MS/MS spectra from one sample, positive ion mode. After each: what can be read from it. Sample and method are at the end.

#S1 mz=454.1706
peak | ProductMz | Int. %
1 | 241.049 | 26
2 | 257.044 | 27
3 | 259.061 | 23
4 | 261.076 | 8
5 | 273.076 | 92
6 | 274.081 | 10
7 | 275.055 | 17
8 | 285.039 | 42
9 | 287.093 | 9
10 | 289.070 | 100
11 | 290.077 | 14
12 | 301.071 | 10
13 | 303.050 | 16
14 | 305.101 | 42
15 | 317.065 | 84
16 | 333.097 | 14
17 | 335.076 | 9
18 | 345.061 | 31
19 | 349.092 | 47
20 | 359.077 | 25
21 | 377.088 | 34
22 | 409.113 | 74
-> Mass differences fit C2H7N to 409.113. Fragment formulas: 409.113 C19H21O10+, 289.070 C15H13O6+, 273.076 C15H13O5+. Likely formula C21H24O10 ([M+NH4]+, ion C21H28NO10+). tR 2.5 min.

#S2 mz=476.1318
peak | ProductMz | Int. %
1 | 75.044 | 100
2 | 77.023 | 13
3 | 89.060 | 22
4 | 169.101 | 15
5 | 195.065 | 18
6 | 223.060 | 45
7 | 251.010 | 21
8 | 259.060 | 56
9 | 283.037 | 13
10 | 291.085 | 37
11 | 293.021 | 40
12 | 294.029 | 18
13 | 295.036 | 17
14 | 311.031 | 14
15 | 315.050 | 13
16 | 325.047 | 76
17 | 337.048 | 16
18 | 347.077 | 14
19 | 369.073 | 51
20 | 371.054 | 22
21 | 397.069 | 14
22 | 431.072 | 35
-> Reads as metal adduct ion. tR 2.6 min.

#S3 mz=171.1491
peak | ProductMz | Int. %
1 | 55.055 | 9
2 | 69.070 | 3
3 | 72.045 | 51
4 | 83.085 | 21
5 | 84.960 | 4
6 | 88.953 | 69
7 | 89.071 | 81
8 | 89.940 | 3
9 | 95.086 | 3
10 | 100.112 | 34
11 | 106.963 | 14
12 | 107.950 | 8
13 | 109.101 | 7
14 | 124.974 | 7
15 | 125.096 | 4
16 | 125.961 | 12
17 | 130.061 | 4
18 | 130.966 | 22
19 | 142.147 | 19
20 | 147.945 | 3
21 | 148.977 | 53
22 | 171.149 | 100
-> Assigned ions: 100.112 C6H14N+, 89.071 C3H9N2O+, 83.085 C6H11+, 72.045 C3H6NO+. Likely formula C9H18N2O ([M+H]+, ion C9H19N2O+). tR 2.7 min.
Possible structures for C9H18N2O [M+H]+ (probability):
3-Cyclohexyl-1,1-dimethylurea, CN(C)C(=O)NC1CCCCC1, p=0.33
1-Cyclohexyl-3-ethylurea, CCNC(=O)NC1CCCCC1, p=0.04
other, p=0.63

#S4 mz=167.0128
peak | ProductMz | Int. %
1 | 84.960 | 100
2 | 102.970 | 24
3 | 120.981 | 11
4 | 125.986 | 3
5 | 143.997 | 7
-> Reads as inorganic or metal-containing ion. tR 2.4 min.

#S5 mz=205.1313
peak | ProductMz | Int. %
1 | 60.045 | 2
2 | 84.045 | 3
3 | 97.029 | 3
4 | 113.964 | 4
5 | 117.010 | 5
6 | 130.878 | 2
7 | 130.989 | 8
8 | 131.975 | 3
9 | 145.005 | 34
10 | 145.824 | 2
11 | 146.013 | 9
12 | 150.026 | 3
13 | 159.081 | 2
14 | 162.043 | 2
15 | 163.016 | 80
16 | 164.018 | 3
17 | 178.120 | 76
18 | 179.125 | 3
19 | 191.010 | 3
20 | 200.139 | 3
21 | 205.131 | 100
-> Mass differences fit HCN to 178.120. The ion is C10H18N2NaO+. This scan alone may not settle the call. tR 2.5 min.

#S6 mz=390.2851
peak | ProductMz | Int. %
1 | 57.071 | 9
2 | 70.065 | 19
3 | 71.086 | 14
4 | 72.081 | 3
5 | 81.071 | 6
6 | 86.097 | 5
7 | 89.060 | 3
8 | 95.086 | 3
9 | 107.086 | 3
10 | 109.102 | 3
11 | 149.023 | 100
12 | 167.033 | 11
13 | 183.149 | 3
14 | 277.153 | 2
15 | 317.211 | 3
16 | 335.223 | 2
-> By mass alone: 86.097 C5H12N+, 81.071 C6H9+, 71.086 C5H11+, 70.065 C4H8N+, 57.071 C4H9+. Commonly read as 70.065 (proline immonium), though other structures fit. tR 2.5 min.

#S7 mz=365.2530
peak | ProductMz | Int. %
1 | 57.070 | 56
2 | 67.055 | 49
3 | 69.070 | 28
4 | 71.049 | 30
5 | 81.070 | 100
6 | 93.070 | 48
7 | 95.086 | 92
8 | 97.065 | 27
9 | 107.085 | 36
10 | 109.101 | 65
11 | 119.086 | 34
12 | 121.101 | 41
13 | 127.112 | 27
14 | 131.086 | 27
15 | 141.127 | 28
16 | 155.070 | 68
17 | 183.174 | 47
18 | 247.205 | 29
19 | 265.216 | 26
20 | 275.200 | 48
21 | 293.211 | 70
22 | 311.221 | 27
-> Mass differences fit 3 H2O to 311.221. Tentative formulas, best first: C18H37O7+, score 0.84. The first would be C18H36O7 as [M+H]+. Under C18H37O7+: assigned ions: 293.211 C18H29O3+, 155.070 C8H11O3+, 109.101 C8H13+, 95.086 C7H11+, 81.070 C6H9+, 57.070 C4H9+. tR 2.7 min.

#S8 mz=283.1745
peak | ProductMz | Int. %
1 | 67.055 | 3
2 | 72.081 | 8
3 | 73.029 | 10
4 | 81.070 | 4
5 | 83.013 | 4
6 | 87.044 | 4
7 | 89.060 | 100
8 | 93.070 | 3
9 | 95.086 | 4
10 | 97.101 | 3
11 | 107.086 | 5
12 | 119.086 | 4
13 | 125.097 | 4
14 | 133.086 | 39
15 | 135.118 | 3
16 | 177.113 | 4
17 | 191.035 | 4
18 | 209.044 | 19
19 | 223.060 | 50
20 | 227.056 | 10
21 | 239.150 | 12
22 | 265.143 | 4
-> Peaks explained: 239.150 C10H23O6+, 133.086 C6H13O3+, 107.086 C8H11+, 89.060 C4H9O2+, 87.044 C4H7O2+, 73.029 C3H5O2+. Tentatively Hexaethylene glycol, OCCOCCOCCOCCOCCOCCO (C12H26O7, [M+H]+). tR 2.5 min.
Possible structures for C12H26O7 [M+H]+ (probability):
Hexaethylene glycol, OCCOCCOCCOCCOCCOCCO, p=0.58
other, p=0.42

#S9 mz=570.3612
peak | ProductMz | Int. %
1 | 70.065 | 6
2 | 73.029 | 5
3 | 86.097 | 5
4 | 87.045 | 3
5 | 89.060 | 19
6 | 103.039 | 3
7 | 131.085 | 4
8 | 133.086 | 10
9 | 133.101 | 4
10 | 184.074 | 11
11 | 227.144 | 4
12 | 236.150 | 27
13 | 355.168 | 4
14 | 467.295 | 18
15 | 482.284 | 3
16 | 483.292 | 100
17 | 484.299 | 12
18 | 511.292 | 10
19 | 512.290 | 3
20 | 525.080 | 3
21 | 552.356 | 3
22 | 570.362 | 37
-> Likely formula C28H53NO9 ([M+Na]+, ion C28H53NNaO9+). Another ion of the same compound would help confirm this. tR 2.7 min.

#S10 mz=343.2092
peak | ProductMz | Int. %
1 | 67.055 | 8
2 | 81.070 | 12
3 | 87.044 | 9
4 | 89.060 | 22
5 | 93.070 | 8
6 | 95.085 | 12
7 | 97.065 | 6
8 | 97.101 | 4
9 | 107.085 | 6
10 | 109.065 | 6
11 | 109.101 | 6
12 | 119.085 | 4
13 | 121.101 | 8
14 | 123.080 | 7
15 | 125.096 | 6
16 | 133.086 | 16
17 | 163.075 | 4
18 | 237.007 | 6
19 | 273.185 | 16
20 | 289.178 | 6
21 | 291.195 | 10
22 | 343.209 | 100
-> Mass differences fit 3 H2O to 289.178. By mass alone: 121.101 C9H13+, 107.085 C8H11+, 95.085 C7H11+, 93.070 C7H9+, 89.060 C4H9O2+, 87.044 C4H7O2+, 81.070 C6H9+, 67.055 C5H7+. Commonly read as 89.060 (polyethylene glycol unit), though other structures fit. Tentative formulas, best first: C18H31O6+, score 0.37. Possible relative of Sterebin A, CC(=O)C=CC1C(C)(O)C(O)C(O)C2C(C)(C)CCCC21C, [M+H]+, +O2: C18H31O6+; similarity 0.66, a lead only. tR 2.7 min.

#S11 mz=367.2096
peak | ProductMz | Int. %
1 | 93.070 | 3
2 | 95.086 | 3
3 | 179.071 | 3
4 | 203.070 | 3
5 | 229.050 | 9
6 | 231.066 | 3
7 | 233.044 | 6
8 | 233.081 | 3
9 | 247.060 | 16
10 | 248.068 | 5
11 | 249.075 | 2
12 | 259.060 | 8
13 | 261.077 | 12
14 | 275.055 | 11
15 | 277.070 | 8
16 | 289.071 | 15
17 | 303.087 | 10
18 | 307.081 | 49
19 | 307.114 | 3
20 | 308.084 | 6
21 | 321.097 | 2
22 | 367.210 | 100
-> Best ion formula, uncertain: C20H31O6+. The call may need more than this one scan. tR 2.5 min.

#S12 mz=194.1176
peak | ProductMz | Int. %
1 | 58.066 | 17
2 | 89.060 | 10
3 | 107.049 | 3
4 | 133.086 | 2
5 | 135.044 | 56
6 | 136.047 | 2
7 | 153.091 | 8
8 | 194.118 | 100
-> Mass differences fit C3H9N to 135.044. Assigned ions: 135.044 C8H7O2+, 58.066 C3H8N+. Tentatively (4-carboxyphenyl)methyl-trimethylazanium, C[N+](C)(C)Cc1ccc(C(=O)O)cc1 (C11H16NO2, [M]+). tR 2.4 min.
Possible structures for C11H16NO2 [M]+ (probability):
(4-carboxyphenyl)methyl-trimethylazanium, C[N+](C)(C)Cc1ccc(C(=O)O)cc1, p=0.55
(3-carboxyphenyl)methyl-trimethylazanium, C[N+](C)(C)Cc1cccc(C(=O)O)c1, p=0.06
other, p=0.39

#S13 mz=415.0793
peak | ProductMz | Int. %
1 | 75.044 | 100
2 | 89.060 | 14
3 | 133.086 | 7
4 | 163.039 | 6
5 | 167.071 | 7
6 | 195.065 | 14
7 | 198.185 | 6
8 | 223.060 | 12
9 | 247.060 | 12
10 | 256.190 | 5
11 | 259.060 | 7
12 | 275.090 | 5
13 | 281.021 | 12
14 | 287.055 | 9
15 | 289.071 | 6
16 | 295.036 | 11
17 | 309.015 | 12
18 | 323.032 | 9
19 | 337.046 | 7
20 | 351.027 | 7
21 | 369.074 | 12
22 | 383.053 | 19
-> Mass differences fit CH4O to 383.053, CH2O2 to 369.074. Tentative formulas, best first: C16H19N2O9S+, score 0.67. The first would be C16H18N2O9S as [M+H]+. Under C16H19N2O9S+: fragment formulas: 383.053 C15H15N2O8S+, 195.065 C10H11O4+, 75.044 C3H7O2+. tR 2.5 min.

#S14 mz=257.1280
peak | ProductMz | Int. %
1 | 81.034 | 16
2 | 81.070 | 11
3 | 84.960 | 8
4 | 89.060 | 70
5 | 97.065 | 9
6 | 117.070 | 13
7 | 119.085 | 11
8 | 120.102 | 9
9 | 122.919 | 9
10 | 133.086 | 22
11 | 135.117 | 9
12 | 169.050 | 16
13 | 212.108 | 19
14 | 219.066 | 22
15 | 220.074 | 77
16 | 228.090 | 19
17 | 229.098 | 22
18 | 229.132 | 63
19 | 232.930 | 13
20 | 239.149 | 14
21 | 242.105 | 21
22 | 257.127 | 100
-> Mass differences fit C2H4 to 229.098, CH3NO to 212.108. Main product ions: 229.132 C14H17N2O+, 229.098 C13H13N2O2+. Best ion formula, uncertain: C15H17N2O2+. tR 2.7 min.

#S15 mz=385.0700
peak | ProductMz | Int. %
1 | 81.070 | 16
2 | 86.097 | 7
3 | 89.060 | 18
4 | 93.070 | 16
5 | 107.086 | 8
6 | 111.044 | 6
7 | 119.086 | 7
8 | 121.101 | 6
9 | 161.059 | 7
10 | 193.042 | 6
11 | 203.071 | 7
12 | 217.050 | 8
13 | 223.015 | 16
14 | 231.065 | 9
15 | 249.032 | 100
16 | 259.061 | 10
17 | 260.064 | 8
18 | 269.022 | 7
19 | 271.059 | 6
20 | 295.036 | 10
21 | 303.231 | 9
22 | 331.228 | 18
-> By mass alone: 121.101 C9H13+, 119.086 C9H11+, 111.044 C6H7O2+, 107.086 C8H11+, 93.070 C7H9+, 89.060 C4H9O2+, 86.097 C5H12N+, 81.070 C6H9+. Commonly read as 89.060 (polyethylene glycol unit), though other structures fit. Tentative formulas, best first: C15H17N2O8S+, score 0.18. tR 2.6 min.

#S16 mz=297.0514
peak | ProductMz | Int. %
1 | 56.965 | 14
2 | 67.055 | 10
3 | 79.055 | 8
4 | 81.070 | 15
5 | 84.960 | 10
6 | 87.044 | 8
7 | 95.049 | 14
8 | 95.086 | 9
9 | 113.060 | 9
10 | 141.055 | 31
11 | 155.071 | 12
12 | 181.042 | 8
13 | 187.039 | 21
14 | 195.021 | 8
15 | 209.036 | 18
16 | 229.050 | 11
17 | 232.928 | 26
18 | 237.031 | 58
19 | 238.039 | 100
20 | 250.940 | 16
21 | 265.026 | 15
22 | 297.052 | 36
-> Mass differences fit CH4O to 265.026, C2H4O2 to 237.031. Fragments: 265.026 C13H10ClO4+, 237.031 C12H10ClO3+, 209.036 C11H10ClO2+, 187.039 C11H7O3+, 141.055 C7H9O3+, 81.070 C6H9+. Best ion formula, uncertain: C14H14ClO5+. tR 2.6 min.
Possible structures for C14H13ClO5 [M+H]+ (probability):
(6-chloro-2,4-dimethoxynaphthalen-1-yl) methyl carbonate, COC(=O)Oc1c(OC)cc(OC)c2cc(Cl)ccc12, p=0.08
methyl 2-(6-chloro-7-methoxy-2-oxochromen-4-yl)propanoate, COC(=O)C(C)c1cc(=O)oc2cc(OC)c(Cl)cc12, p=0.06
(7-chloro-3,4-dimethoxynaphthalen-1-yl) methyl carbonate, COC(=O)Oc1cc(OC)c(OC)c2ccc(Cl)cc12, p=0.04
other, p=0.82

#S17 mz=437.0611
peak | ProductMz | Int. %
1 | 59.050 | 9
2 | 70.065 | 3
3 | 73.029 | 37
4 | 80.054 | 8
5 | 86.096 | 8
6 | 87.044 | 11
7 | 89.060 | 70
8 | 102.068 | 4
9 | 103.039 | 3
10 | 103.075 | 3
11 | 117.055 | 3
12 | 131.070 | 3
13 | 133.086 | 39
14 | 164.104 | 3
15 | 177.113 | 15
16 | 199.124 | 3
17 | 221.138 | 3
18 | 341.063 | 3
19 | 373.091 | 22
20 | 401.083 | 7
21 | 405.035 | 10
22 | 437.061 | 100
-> Mass differences fit CH4O to 405.035. By mass alone: 89.060 C4H9O2+, 87.044 C4H7O2+, 86.096 C5H12N+, 73.029 C3H5O2+, 59.050 C3H7O+. Commonly read as 89.060 (polyethylene glycol unit), though other structures fit. tR 2.5 min.

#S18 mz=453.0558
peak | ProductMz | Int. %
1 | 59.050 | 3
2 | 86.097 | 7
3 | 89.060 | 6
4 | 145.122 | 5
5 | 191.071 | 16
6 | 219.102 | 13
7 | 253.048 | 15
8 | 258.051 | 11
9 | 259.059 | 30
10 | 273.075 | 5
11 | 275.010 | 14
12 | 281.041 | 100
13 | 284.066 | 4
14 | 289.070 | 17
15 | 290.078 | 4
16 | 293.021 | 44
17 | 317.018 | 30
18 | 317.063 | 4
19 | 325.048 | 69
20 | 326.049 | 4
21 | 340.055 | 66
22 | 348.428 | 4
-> By mass alone: 89.060 C4H9O2+, 86.097 C5H12N+. Tentative formulas, best first: C11H22N2O13PS+, score 0.25. tR 2.6 min.

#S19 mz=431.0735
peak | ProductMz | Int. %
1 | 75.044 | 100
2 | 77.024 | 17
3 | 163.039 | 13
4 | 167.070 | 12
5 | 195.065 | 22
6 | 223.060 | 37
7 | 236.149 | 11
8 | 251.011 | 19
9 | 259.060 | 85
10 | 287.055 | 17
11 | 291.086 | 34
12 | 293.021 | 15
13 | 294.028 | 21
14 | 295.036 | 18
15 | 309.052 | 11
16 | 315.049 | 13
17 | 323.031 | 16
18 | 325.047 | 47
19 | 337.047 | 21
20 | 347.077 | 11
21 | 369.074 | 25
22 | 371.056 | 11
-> Mass differences fit C6H12O6 to 251.011. By mass alone: 77.024 C2H5O3+, 75.044 C3H7O2+. Tentative formulas, best first: C18H20ClO10+, score 0.18; C16H19N2O10S+, score 0.13. tR 2.6 min.

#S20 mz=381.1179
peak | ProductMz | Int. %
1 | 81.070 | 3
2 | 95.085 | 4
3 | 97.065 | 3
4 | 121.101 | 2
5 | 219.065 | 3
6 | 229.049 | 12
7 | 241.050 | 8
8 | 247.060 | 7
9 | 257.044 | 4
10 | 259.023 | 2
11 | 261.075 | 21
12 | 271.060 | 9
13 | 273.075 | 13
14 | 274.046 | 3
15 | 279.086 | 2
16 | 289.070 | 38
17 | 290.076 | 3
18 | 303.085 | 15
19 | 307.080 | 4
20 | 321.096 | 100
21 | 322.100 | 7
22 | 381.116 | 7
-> Mass differences fit C2H4O2 to 321.096. Likely formula C18H20O9 ([M+H]+, ion C18H21O9+). tR 2.7 min.

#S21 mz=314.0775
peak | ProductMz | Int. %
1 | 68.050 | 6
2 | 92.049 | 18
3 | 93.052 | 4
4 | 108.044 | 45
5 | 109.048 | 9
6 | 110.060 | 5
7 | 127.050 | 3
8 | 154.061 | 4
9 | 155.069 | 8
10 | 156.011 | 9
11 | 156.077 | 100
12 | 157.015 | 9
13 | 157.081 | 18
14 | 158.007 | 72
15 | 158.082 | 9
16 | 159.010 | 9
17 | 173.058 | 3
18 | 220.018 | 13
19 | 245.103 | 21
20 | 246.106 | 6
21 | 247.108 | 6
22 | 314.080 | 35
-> Best ion formula, uncertain: C14H17ClNO5+. Another ion of the same compound would help confirm this. tR 2.6 min.

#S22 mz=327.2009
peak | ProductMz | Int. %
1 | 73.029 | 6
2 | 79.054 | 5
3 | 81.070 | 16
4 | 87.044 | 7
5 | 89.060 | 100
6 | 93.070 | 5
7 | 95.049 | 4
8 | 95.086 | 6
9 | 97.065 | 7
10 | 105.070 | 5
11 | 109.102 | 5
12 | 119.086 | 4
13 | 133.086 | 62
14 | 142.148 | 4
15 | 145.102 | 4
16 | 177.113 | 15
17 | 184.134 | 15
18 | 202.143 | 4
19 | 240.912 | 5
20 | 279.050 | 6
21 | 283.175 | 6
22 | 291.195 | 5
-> Peaks explained: 133.086 C6H13O3+, 89.060 C4H9O2+, 81.070 C6H9+. Likely heptaethylene glycol, OCCOCCOCCOCCOCCOCCOCCO or a close isomer (C14H30O8, [M+H]+). tR 2.6 min.
Possible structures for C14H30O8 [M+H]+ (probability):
heptaethylene glycol, OCCOCCOCCOCCOCCOCCOCCO, p=0.41
other, p=0.59

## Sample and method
Source given for the study: environmental samples
Mass spectrometer: Q Exactive
Preparation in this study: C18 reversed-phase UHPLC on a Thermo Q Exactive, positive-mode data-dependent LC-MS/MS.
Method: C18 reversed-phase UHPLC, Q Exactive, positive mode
Data set: EMP 500 Metabolomics
Tags: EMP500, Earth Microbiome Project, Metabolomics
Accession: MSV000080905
